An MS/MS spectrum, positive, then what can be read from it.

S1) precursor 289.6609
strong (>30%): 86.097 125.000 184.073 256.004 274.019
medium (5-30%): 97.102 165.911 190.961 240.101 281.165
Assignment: Fragments with one fitting formula: 86.097 C5H12N+. Eluted at 508 s.

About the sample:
Organism: Mus musculus
Instrument: Bruker impact HD (Q-TOF)
Preparation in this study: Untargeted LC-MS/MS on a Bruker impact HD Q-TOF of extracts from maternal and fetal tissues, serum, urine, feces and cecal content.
Time: embryonic day 17.5
Material: fetal liver
Title: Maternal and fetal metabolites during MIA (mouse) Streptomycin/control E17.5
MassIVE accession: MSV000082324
